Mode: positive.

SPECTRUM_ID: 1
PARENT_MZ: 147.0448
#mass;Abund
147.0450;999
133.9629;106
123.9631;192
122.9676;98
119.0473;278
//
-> Best ion formula, uncertain: C9H7O2+. A better scan would help confirm this. Observed at 3.1 min.

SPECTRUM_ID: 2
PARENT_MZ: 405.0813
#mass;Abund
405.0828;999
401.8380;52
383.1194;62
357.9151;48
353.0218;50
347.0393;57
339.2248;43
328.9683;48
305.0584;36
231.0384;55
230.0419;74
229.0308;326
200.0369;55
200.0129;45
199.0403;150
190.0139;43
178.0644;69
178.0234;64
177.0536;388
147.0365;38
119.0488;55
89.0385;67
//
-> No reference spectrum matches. Candidate ion formulas, none certain: C13H18N4O9P+ (score 0.10, explains 76%). Observed at 3.1 min.

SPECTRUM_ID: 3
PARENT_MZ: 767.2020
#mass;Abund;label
746.2391;57;
641.4782;65;
609.1779;53;C28H33O15+
552.7906;47;
520.4460;49;
481.9283;47;
448.4296;49;
433.1433;49;
407.0616;65;C18H15O11+
405.8401;55;
359.0770;100;C18H15O8+
318.0679;206;
317.1389;49;C18H21O5+
317.0647;999;C16H13O7+
307.2592;53;
307.0718;43;
302.0428;67;
289.0901;55;C12H17O8+
271.0912;69;
187.0602;51;C8H11O5+
182.0714;67;
153.0183;49;C7H5O4+
145.0526;76;
137.0277;45;
127.0383;145;C6H7O3+
103.0381;47;C4H7O3+
97.0285;57;C5H5O2+
85.0393;45;
//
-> Best ion formula, uncertain: C34H39O20+. Observed at 3.3 min.

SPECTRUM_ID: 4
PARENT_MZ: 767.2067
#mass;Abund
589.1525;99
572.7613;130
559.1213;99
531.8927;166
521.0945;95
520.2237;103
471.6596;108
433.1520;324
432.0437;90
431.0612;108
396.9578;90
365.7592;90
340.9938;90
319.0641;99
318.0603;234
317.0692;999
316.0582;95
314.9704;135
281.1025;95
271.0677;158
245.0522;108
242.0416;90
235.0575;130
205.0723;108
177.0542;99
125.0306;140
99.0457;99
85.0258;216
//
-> The ion is C34H39O20+. A better scan would help confirm this. Observed at 3.3 min.

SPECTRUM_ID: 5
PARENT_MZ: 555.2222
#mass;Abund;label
555.2178;999;C28H36NaO10+ (precursor)
538.2529;31;
538.2156;77;
537.2119;83;C28H34NaO9+
512.2748;52;
511.2327;162;C27H36NaO8+
505.9500;31;
456.2198;61;
452.1960;35;
451.2054;41;C25H32NaO6+
441.1922;118;C25H29O7+
433.1990;32;
418.6581;35;
409.1195;32;
403.1407;49;C21H23O8+
398.1614;47;
385.2106;34;C25H30NaO2+
381.1724;41;
377.1760;41;
371.1278;31;C15H24NaO9+
337.1858;78;C15H29O8+
321.1901;43;C15H29O7+
313.0763;37;
288.0598;51;
283.0461;41;C12H11O8+
198.9981;31;
167.0023;35;
137.0943;35;C7H14NaO+
//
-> Best ion formula, uncertain: C28H36NaO10+. A better scan would help confirm this. Observed at 3.5 min.

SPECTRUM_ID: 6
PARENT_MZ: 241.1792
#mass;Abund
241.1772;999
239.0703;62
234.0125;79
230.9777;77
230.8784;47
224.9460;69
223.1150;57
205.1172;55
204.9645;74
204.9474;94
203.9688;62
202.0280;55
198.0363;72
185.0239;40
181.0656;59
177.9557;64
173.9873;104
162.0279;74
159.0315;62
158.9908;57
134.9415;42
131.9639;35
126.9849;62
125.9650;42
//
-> The ion is C12H26NaO3+. Another ion of the same compound would help confirm this. Observed at 3.7 min.

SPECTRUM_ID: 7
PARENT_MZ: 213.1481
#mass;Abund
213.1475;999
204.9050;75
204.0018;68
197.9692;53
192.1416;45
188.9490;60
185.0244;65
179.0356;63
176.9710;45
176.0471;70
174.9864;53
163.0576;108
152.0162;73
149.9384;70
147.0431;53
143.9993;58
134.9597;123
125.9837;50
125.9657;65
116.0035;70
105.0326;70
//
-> Best ion formula, uncertain: C12H21O3+. A better scan would help confirm this. Observed at 3.9 min.

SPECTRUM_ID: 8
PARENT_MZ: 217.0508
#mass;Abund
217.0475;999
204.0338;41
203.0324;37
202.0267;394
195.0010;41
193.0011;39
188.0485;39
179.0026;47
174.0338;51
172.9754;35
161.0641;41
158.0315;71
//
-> [M+H]+ of C12H8O4; best candidate, uncertain: Bergapten, COc1c2ccoc2cc2oc(=O)ccc12. Observed at 4.4 min.
Structure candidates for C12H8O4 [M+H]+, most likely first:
Bergapten, COc1c2ccoc2cc2oc(=O)ccc12: 0.52
Isobergaptene, COc1cc2occc2c2oc(=O)ccc12: 0.05
4-methoxyfuro[2,3-f]chromen-7-one, COc1cc2oc(=O)ccc2c2occc12: 0.05
methoxsalen, COc1c2occc2cc2ccc(=O)oc12: 0.04
other: 0.34

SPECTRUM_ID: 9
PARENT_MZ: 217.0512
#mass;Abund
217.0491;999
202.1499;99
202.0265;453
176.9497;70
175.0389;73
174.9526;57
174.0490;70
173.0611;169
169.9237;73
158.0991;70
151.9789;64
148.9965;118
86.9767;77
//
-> The ion is C12H9O4+. A better scan would help confirm this. Observed at 4.4 min.

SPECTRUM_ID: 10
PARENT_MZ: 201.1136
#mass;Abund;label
187.0956;108;C9H15O4+
178.0613;51;
176.9786;72;
170.0883;75;
169.0876;832;
142.0934;142;
141.9600;41;
141.1146;43;
141.0912;999;C8H13O2+
134.0157;48;
109.0650;350;C7H9O+
81.0718;233;
//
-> Likely formula C10H16O4 ([M+H]+, ion C10H17O4+). A better scan would help confirm this. Observed at 4.6 min.
Structure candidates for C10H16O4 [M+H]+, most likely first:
dimethyl cyclohexanedicarboxylate, COC(=O)C1CCC(C(=O)OC)CC1: 0.17
dimethyl cyclohexane-1,1-dicarboxylate, COC(=O)C1(C(=O)OC)CCCCC1: 0.06
dimethyl (1R,2R)-cyclohexane-1,2-dicarboxylate, COC(=O)C1CCCCC1C(=O)OC: 0.03
dimethyl 3-methylcyclopentane-1,1-dicarboxylate, COC(=O)C1(C(=O)OC)CCC(C)C1: 0.03
other: 0.71

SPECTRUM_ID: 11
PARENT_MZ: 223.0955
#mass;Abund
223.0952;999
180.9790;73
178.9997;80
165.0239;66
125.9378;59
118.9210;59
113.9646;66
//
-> Best ion formula, uncertain: C10H16NaO4+. Another ion of the same compound would help confirm this. Observed at 4.7 min.

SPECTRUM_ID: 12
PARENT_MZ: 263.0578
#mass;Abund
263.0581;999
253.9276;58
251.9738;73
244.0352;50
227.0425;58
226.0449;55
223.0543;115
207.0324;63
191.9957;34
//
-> Likely siloxane background ion. A better scan would help confirm this. Observed at 4.8 min.

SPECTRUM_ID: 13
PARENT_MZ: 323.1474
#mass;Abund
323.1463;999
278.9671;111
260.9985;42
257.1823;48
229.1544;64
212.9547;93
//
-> The ion is C15H24NaO6+. Another ion of the same compound would help confirm this. Observed at 5.7 min.

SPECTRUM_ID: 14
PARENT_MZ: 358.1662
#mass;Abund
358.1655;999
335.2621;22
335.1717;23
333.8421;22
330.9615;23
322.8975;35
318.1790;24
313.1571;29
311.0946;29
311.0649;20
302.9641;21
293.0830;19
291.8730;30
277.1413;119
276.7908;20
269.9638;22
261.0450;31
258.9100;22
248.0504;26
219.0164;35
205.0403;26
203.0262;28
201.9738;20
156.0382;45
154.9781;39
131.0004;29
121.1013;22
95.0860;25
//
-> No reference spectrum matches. No formula scored well. Observed at 6.4 min.

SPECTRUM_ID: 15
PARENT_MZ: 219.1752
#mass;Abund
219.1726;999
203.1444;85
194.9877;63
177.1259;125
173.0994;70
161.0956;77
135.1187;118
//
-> Best ion formula, uncertain: C15H23O+. Observed at 7.6 min.

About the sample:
Species: Citrus medica
Acquired on: maXis 4G
Strain: Citron
Extract: ethanol
Material: leaf
Project: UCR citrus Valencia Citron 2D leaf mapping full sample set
